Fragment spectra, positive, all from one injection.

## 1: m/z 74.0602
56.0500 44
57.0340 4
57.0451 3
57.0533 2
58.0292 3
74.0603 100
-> Ion C3H8NO+, likely [M+H]+ of C3H7NO; structure open. (p = 0.96). Retention time: 5.6 min.
Structure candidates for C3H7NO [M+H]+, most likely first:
- Aminoacetone, CC(=O)CN, p=42%
- Acetone oxime, CC(C)=NO, p=6%
- N-Methylacetamide, CNC(C)=O, p=3%
- 3-Aminopropanal, NCCC=O, p=3%
- not listed, p=46%
Peak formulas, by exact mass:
- 74.0603 precursor
- 58.0292 C2H4NO+
- 57.0340 C3H5O+
- 56.0500 C3H6N+

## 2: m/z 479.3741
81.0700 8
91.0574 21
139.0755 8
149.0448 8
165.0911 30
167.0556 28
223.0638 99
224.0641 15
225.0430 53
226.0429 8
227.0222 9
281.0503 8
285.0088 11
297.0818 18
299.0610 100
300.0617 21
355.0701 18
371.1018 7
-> Likely siloxane background ion. (p = 0.95). Retention time: 5.6 min.

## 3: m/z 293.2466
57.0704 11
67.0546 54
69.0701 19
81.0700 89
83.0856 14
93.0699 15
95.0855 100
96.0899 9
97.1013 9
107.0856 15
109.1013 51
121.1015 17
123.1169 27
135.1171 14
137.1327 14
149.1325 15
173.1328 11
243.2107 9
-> Tentatively the lipid FA 18:3 methyl ester (C19H32O2, [M+H]+). (p = 0.58). Retention time: 5.6 min.
Peak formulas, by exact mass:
- 243.2107 C18H27+
- 149.1325 C11H17+
- 137.1327 C10H17+
- 135.1171 C10H15+
- 123.1169 C9H15+
- 121.1015 C9H13+
- 109.1013 C8H13+
- 107.0856 C8H11+
- 97.1013 C7H13+
- 95.0855 C7H11+
- 93.0699 C7H9+
- 83.0856 C6H11+
- 81.0700 C6H9+
- 69.0701 C5H9+
- 67.0546 C5H7+
- 57.0704 C4H9+

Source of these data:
Organism or sample type: Mus musculus
MS platform: Q-Exactive
Preparation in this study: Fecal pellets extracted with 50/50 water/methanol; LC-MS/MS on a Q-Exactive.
Sample metadata: treatment: room air control; genotype: LDLR knockout; medium: high-fat diet; material: feces; setting: On counter; latitude and longitude as deposited: 32.84 N, 117.26 W; extract: 50/50 water/methanol; time: collection 10; cage: 7; dose: 6 weeks
Dataset: Mouse Fecal Metabolites
